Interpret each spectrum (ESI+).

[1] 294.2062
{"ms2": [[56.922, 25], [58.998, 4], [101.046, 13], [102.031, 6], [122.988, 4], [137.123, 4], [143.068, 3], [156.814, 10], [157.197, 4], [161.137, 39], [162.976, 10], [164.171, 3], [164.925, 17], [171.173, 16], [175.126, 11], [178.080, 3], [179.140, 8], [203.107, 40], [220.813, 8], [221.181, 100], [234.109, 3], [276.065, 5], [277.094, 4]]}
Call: Tentative composition C17H28NO3+. Much of the strong signal is not assigned to this ion. Eluted at 631 s.

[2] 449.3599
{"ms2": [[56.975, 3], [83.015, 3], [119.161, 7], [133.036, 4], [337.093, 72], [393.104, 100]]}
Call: Composition C26H50NaO4+; not identified further. Another ion of the same compound would help confirm this. Eluted at 632 s.

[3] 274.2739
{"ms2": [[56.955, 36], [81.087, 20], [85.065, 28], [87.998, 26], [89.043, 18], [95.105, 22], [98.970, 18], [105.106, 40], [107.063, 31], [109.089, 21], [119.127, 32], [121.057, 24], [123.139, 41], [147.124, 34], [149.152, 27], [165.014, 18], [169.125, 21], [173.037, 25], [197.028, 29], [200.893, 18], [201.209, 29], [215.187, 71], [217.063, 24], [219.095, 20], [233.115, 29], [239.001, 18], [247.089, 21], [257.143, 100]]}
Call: Tentative composition C16H36NO2+. Much of the strong signal is not assigned to this ion. Eluted at 635 s.

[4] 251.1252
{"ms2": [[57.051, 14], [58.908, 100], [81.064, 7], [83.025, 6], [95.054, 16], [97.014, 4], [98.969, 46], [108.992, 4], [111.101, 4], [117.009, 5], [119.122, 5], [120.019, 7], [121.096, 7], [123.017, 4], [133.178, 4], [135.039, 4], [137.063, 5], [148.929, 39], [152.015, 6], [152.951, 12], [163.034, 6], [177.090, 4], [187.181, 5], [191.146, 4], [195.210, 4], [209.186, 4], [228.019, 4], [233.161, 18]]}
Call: Tentative composition C12H20NaO4+. Another ion of the same compound would help confirm this. Much of the strong signal is not assigned to this ion. Eluted at 635 s.

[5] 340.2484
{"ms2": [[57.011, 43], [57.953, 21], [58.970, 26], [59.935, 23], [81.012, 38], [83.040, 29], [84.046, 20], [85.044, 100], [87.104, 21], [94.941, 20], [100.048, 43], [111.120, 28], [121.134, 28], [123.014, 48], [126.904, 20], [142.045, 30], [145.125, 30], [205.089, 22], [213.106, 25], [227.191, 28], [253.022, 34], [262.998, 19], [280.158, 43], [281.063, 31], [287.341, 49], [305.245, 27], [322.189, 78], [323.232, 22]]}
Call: Tentative composition C19H34NO4+. Much of the strong signal is not assigned to this ion. Eluted at 637 s.

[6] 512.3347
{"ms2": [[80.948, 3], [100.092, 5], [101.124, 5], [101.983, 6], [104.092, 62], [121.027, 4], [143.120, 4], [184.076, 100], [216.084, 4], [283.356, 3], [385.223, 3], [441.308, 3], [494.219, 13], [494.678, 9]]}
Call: Ion C24H51NO8P+, likely [M+H]+ of C24H50NO8P; structure open. Class: Glycerophospholipids. Eluted at 637 s.
Fragment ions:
  184.076: C12H10NO+

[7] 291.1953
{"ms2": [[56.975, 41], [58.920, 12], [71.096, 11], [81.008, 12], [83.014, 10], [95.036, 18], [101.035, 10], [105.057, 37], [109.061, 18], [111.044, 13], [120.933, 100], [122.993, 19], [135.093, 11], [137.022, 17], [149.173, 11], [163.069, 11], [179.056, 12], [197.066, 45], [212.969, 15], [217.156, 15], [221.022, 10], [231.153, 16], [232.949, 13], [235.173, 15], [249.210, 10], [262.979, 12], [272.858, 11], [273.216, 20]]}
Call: Tentative composition C18H27O3+. A better scan would help confirm this. Eluted at 638 s.

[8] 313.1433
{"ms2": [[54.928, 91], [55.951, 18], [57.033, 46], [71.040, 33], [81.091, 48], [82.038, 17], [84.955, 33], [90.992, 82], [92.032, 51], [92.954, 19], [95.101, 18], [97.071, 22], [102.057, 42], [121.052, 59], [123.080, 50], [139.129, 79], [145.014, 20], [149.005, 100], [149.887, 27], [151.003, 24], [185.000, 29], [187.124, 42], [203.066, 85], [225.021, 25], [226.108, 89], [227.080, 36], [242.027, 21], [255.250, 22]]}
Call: No confident match or formula. Eluted at 638 s.

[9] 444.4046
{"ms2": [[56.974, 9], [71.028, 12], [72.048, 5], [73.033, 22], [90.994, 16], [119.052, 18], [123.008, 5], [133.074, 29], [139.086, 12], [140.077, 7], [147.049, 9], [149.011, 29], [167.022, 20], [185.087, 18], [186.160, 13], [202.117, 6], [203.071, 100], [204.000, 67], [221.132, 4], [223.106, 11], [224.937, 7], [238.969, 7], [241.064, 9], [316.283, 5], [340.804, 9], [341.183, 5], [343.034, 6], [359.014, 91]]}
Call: Tentative composition C26H54NO4+. Much of the strong signal is not assigned to this ion. Eluted at 639 s.

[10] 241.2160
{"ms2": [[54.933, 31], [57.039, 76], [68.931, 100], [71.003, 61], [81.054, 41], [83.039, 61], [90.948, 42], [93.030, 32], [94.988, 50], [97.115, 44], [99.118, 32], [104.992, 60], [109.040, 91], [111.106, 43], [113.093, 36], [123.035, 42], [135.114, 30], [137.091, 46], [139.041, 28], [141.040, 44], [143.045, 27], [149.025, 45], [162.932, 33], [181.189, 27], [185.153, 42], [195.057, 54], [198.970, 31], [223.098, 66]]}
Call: Losses from the precursor: C4H8 to 185.153. Eluted at 640 s.

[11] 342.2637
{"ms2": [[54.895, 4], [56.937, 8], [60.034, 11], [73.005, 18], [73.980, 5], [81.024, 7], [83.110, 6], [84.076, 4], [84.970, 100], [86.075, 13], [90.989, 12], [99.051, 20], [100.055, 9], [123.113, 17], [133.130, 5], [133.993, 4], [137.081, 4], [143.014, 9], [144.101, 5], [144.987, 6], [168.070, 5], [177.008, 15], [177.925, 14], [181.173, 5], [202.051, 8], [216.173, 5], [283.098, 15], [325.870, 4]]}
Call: Composition C19H36NO4+; not identified further. A better scan would help confirm this. Much of the strong signal is not assigned to this ion. Eluted at 640 s.

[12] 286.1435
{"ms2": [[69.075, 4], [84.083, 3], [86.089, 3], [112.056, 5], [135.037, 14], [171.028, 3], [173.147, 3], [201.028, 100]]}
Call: Tentative composition C17H20NO3+. A better scan would help confirm this. Much of the strong signal is not assigned to this ion. Eluted at 642 s.

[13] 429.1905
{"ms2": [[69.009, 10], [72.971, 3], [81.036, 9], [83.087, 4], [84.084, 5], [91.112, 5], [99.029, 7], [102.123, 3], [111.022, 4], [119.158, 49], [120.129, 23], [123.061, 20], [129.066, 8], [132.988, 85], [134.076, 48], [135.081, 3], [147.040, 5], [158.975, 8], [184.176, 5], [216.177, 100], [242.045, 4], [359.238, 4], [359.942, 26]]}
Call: Tentative composition C24H29O7+. Another ion of the same compound would help confirm this. Much of the strong signal is not assigned to this ion. Eluted at 642 s.

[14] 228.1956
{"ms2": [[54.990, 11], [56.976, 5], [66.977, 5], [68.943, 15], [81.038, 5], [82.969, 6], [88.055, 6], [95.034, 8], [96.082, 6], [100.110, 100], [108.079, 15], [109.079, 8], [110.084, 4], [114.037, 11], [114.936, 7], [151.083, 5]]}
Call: Tentative composition C13H26NO2+. Much of the strong signal is not assigned to this ion. Eluted at 642 s.

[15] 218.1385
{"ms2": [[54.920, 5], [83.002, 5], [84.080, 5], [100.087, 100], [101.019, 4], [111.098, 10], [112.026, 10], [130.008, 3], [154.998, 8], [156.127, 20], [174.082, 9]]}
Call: Tentative composition C10H20NO4+. Eluted at 642 s.
Fragment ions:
  84.080: C5H10N+ (loss of C5H10O4)

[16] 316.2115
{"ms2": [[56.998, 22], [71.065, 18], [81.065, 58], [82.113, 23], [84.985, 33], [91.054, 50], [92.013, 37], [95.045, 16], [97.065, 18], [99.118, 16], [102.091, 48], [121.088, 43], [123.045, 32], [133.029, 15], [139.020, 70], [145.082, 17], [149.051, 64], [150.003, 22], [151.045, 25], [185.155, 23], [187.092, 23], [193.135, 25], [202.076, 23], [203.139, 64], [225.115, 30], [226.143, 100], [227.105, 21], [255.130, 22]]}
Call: Tentative composition C16H30NO5+. Much of the strong signal is not assigned to this ion. Eluted at 642 s.

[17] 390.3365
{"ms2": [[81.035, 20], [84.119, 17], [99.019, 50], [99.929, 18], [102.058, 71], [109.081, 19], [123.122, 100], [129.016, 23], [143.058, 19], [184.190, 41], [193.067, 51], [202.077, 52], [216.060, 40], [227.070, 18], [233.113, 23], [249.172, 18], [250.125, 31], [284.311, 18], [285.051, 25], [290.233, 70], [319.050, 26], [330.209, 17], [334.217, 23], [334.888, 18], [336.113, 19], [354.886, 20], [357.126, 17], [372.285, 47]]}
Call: Tentative composition C25H44NO2+. A better scan would help confirm this. Eluted at 642 s.

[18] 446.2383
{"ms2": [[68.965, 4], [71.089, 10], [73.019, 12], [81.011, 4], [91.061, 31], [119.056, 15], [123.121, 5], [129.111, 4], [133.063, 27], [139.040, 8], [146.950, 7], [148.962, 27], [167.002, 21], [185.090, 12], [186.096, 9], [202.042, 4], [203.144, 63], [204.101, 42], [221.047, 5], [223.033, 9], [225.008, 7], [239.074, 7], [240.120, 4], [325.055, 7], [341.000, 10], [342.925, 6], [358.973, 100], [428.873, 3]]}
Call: Tentative composition C21H36NO9+. A better scan would help confirm this. Much of the strong signal is not assigned to this ion. Eluted at 642 s.

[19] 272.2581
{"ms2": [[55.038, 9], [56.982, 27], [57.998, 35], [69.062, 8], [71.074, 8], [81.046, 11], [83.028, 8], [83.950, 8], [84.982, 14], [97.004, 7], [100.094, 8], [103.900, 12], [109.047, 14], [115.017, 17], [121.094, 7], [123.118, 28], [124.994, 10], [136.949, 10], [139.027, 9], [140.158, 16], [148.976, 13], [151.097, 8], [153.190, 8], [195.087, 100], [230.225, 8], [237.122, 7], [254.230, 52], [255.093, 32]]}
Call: Tentative composition C16H34NO2+. Much of the strong signal is not assigned to this ion. Eluted at 642 s.

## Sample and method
Sample origin: Homo sapiens
Instrument: Orbitrap Eclipse
Run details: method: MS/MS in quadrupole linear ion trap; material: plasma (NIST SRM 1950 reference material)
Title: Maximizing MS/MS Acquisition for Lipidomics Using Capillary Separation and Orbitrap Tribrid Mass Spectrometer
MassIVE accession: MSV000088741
